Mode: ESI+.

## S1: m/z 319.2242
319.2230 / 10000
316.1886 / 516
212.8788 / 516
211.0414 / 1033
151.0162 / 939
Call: Ion formula C18H32NaO3+; adduct and structure open. This ion alone may not settle the call. RT 320 s.

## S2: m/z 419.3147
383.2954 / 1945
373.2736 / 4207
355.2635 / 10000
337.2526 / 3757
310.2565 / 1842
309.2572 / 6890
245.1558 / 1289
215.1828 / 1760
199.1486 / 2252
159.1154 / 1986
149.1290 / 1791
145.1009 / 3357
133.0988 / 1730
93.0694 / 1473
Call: Ion formula probably C26H43O4+. This scan alone may not settle the call. RT 314 s.

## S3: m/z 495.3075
361.3170 / 984
337.2243 / 825
229.0465 / 2021 [C6H14O7P+]
173.0176 / 1569
171.0029 / 718
156.0136 / 1277
155.0100 / 10000 [C3H8O5P+]
154.9635 / 798
123.1110 / 665
98.9852 / 3831
98.0992 / 665
95.0848 / 798 [C7H11+]
83.0858 / 718 [C6H11+]
81.0680 / 692
Call: Ion formula probably C24H48O8P+. This scan alone may not settle the call. (p = 0.80). RT 317 s.

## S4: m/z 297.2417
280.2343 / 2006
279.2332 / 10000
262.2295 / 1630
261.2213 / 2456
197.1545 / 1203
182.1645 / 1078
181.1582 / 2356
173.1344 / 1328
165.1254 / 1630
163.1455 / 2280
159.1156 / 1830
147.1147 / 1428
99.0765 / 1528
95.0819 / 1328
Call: Ion formula C18H33O3+; adduct and structure open. RT 317 s.

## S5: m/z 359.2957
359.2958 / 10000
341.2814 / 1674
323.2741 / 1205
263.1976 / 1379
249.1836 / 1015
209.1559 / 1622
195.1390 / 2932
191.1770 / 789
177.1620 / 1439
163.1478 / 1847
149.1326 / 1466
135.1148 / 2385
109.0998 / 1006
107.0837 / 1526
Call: Precursor loses 2 H2O to 323.2741. Small ions: 163.1478 C12H19+, 149.1326 C11H17+, 109.0998 C8H13+. No confident formula. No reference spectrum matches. RT 305 s.

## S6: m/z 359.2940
359.2939 / 10000 [C24H39O2+ (precursor)]
341.2822 / 1593 [C24H37O+]
323.2714 / 1068 [C24H35+]
263.2009 / 870
249.1835 / 1046 [C16H25O2+]
209.1539 / 931
195.1373 / 1787 [C12H19O2+]
177.1620 / 1129 [C13H21+]
163.1472 / 1322 [C12H19+]
149.1317 / 943 [C11H17+]
135.1158 / 1179 [C10H15+]
109.0991 / 951
95.0841 / 902 [C7H11+]
81.0693 / 649 [C6H9+]
Call: [M+H-H2O]+ of C24H40O3; best candidate, uncertain: Lithocholic acid, CC(CCC(=O)O)C1CCC2C3CCC4CC(O)CCC4(C)C3CCC12C. (p = 0.52). RT 314 s.
Chance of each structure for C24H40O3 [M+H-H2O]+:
  Lithocholic acid, CC(CCC(=O)O)C1CCC2C3CCC4CC(O)CCC4(C)C3CCC12C, p=52%
  CC(CCC(=O)O)C1CCC2C3CCC4(O)CCCCC4(C)C3CCC12C, p=4%
  CC(CCC(=O)O)C1CCC2C3CCC4CCCC(O)C4(C)C3CCC12C, p=4%
  other, p=40%

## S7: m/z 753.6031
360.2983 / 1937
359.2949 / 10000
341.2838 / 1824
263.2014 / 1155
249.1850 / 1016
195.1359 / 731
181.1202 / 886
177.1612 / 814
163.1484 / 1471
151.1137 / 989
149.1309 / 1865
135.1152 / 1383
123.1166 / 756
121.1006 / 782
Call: Ion formula C48H81O6+; adduct and structure open. RT 312 s.

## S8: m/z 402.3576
402.3578 / 10000 [C23H48NO4+ (precursor)]
359.2932 / 564
341.2818 / 269
323.2737 / 339
284.2672 / 1287
283.2628 / 7925 [C18H35O2+]
95.0853 / 254
Call: Tentatively 2-hexadecanoyloxyethyl-bis(2-hydroxyethyl)-methylazanium, CCCCCCCCCCCCCCCC(=O)OCC[N+](C)(CCO)CCO or a related isomer (C23H48NO4, [M]+). This scan alone may not settle the call. (p = 0.64). RT 312 s.
Chance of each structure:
  2-hexadecanoyloxyethyl-bis(2-hydroxyethyl)-methylazanium, CCCCCCCCCCCCCCCC(=O)OCC[N+](C)(CCO)CCO as [M]+, p=64%
  2-[2-[2-(methylamino)ethoxy]ethoxy]ethyl hexadecanoate, CCCCCCCCCCCCCCCC(=O)OCCOCCOCCNC as [M+H]+, p=3%
  other, p=33%

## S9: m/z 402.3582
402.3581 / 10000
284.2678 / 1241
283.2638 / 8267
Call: Ion formula C23H48NO4+; adduct and structure open. This scan alone may not settle the call. RT 310 s.

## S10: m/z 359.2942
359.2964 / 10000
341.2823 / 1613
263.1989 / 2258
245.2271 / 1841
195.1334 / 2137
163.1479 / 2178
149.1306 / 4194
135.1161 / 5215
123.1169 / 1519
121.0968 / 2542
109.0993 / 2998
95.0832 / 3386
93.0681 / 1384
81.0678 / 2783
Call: Precursor loses H2O to 341.2823. Small ions: 163.1479 C12H19+, 135.1161 C10H15+, 123.1169 C9H15+. No confident formula. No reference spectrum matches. RT 312 s.

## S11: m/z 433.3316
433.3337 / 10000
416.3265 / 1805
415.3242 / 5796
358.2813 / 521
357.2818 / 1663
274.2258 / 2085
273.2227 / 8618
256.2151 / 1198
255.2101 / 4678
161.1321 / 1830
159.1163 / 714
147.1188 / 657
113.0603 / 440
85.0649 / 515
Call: Small ions: 161.1321 C12H17+, 159.1163 C12H15+, 85.0649 C5H9O+. No confident formula. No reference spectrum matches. RT 321 s.

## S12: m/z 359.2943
359.2925 / 10000 [C24H39O2+ (precursor)]
323.2717 / 1184 [C24H35+]
263.2016 / 1069
249.1850 / 1495 [C16H25O2+]
209.1558 / 1241
195.1386 / 2534
181.1205 / 986 [C11H17O2+]
163.1474 / 2006 [C12H19+]
135.1154 / 3330 [C10H15+]
121.1017 / 1541
109.1002 / 2451 [C8H13+]
107.0842 / 1604 [C8H11+]
95.0842 / 2629 [C7H11+]
81.0693 / 1483 [C6H9+]
Call: Tentatively Lithocholic acid, CC(CCC(=O)O)C1CCC2C3CCC4CC(O)CCC4(C)C3CCC12C or a related isomer (C24H40O3, [M+H-H2O]+). (p = 0.65). RT 315 s.
Chance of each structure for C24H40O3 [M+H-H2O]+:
  CC(CCC(=O)O)C1CCC2C3CCC4(O)CCCCC4(C)C3CCC12C, p=4%
  Lithocholic acid, CC(CCC(=O)O)C1CCC2C3CCC4CC(O)CCC4(C)C3CCC12C, p=4%
  CC(CCC(=O)O)C1CCC2C3CCC4CCCC(O)C4(C)C3CCC12C, p=4%
  other, p=88%

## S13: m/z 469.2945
467.3804 / 501
335.2120 / 501
274.7014 / 484
256.2526 / 570
253.2732 / 518
229.0477 / 4456
173.0177 / 2020
155.0099 / 10000 [C3H8O5P+]
125.0036 / 812
116.9922 / 484
111.1150 / 760
110.1046 / 656
98.9836 / 8877 [H4O4P+]
97.1003 / 605 [C7H13+]
Call: A weak lead: LPG O-16:1, C22H45O8P, [M+H]+. This scan alone may not settle the call. (p = 0.53). RT 306 s.

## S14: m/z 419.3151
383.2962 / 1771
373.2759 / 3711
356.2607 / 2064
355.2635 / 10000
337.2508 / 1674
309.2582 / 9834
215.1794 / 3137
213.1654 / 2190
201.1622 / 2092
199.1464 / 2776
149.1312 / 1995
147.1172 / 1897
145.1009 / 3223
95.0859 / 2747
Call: Ion formula probably C26H43O4+. This scan alone may not settle the call. RT 315 s.

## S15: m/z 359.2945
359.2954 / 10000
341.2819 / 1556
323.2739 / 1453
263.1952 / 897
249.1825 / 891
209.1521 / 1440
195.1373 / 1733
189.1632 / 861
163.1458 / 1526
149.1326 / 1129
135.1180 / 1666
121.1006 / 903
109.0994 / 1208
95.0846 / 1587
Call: Precursor loses H2O to 341.2819, 2 H2O to 323.2739. Small ions: 149.1326 C11H17+, 121.1006 C9H13+, 95.0846 C7H11+. No confident formula. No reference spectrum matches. RT 306 s.

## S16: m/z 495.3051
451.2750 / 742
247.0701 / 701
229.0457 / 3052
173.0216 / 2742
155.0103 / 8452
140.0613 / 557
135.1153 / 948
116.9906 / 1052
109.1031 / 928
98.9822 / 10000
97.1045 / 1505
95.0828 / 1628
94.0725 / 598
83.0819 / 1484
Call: Ion formula probably C24H48O8P+. This scan alone may not settle the call. Much of the strong signal is not assigned to this ion. RT 316 s.

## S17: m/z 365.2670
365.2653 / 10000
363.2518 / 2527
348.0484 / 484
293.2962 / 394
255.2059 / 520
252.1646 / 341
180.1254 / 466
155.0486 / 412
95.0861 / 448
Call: Ion formula probably C20H38NaO4+. This scan alone may not settle the call. RT 319 s.

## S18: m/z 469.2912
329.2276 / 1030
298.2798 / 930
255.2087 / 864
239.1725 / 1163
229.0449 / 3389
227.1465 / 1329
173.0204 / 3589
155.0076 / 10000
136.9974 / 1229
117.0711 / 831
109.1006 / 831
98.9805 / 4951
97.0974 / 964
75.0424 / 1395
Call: Ion formula probably C22H46O8P+. This scan alone may not settle the call. Much of the strong signal is not assigned to this ion. RT 307 s.

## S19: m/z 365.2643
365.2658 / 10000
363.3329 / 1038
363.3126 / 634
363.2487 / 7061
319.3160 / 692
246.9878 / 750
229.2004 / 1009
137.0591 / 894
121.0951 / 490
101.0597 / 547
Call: Ion formula probably C20H38NaO4+. This scan alone may not settle the call. RT 318 s.

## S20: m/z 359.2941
359.2940 / 10000 [C24H39O2+ (precursor)]
341.2831 / 1417 [C24H37O+]
323.2722 / 954 [C24H35+]
249.1849 / 1146 [C16H25O2+]
209.1527 / 849 [C13H21O2+]
195.1368 / 1694 [C12H19O2+]
181.1216 / 905 [C11H17O2+]
177.1619 / 968 [C13H21+]
163.1469 / 1300 [C12H19+]
149.1314 / 1450 [C11H17+]
135.1164 / 1494 [C10H15+]
121.0999 / 908 [C9H13+]
95.0837 / 1365
81.0678 / 975
Call: [M+H-H2O]+ of C24H40O3; best candidate, uncertain: Lithocholic acid, CC(CCC(=O)O)C1CCC2C3CCC4CC(O)CCC4(C)C3CCC12C. Likely class: Steroids and steroid derivatives. (p = 0.52). RT 313 s.
Chance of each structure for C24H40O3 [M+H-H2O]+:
  Lithocholic acid, CC(CCC(=O)O)C1CCC2C3CCC4CC(O)CCC4(C)C3CCC12C, p=52%
  CC(CCC(=O)O)C1CCC2C3CCC4(O)CCCCC4(C)C3CCC12C, p=4%
  CC(CCC(=O)O)C1CCC2C3CCC4CCCC(O)C4(C)C3CCC12C, p=4%
  other, p=40%

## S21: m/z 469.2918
395.2451 / 584
335.3102 / 427
296.3326 / 527
229.0467 / 2622 [C6H14O7P+]
213.1209 / 442
176.1049 / 427
173.0180 / 3005
155.0099 / 9741 [C3H8O5P+]
154.9875 / 513 [C6H4O3P+]
139.1645 / 442
111.0850 / 427
98.9833 / 10000 [H4O4P+]
97.0988 / 656
83.0769 / 798
Call: A weak lead: LPG O-16:1, C22H45O8P, [M+H]+. This scan alone may not settle the call. (p = 0.54). RT 305 s.

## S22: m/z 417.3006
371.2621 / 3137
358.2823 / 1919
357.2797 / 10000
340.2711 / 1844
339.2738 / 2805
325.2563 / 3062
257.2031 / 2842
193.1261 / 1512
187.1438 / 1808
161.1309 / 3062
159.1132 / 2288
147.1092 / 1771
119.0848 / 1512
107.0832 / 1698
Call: Ion formula probably C26H41O4+. This scan alone may not settle the call. Much of the strong signal is not assigned to this ion. RT 324 s.

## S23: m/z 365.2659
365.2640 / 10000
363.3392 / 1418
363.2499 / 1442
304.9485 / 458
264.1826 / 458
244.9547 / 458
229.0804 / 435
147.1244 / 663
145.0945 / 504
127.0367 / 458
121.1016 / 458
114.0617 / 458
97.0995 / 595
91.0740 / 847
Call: Ion formula probably C20H38NaO4+. This scan alone may not settle the call. RT 320 s.

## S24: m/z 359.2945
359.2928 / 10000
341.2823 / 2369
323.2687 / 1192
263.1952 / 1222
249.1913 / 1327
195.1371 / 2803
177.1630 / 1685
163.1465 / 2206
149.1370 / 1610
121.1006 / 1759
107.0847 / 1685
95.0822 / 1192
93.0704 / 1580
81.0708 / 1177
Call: Ion formula C24H39O2+; adduct and structure open. RT 307 s.

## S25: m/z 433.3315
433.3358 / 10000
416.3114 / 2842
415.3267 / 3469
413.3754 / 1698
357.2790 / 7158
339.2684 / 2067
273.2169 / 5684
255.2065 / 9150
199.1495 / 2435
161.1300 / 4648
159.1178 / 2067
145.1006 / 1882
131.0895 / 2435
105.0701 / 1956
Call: Small ions: 145.1006 C11H13+, 105.0701 C8H9+. No confident formula. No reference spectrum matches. RT 322 s.

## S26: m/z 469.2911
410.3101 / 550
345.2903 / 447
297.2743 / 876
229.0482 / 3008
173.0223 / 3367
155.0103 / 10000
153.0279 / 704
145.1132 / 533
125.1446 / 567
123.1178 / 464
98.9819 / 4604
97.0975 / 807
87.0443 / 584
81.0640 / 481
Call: A weak lead: LPG O-16:1, C22H45O8P, [M+H]+. RT 306 s.

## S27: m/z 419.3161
419.3141 / 3406 [C26H43O4+ (precursor)]
401.3081 / 1289
384.3022 / 1162 [C26H40O2+•]
383.2977 / 2313
374.2761 / 1082
373.2732 / 5947 [C24H37O3+]
355.2630 / 10000 [C24H35O2+]
337.2529 / 2025
328.2798 / 944
327.2672 / 2498 [C23H35O+]
309.2587 / 1807
245.1509 / 851 [C16H21O2+]
161.1319 / 909 [C12H17+]
107.0847 / 955 [C8H11+]
Call: Likely formula C26H42O4 ([M+H]+, ion C26H43O4+). (p = 0.87). RT 309 s.
Chance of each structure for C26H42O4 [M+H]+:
  CCOC(=O)CCC(C)C1CCC2C3CCC4CC(O)CCC4(C)C3CC(=O)C12C (in silico), p=10%
  other, p=90%

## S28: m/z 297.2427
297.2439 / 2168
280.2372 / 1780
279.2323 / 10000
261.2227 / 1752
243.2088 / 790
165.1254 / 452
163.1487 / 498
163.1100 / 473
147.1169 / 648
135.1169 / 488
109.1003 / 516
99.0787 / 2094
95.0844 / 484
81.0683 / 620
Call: Ion formula C18H33O3+; adduct and structure open. This scan alone may not settle the call. RT 319 s.

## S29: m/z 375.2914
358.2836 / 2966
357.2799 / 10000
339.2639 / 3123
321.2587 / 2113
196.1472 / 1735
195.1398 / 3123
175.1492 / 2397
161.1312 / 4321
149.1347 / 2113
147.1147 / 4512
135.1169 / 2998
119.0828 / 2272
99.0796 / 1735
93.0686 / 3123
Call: Precursor loses H2O to 357.2799, 3 H2O to 321.2587. Small ions: 161.1312 C12H17+, 135.1169 C10H15+, 93.0686 C7H9+. No confident formula. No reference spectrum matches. RT 321 s.

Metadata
Sample origin: Homo sapiens
Acquired on: maXis
Extract: methanol-water (1:1)
Clinical group: healthy
Material: feces
Method: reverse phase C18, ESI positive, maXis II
Data set: twin study
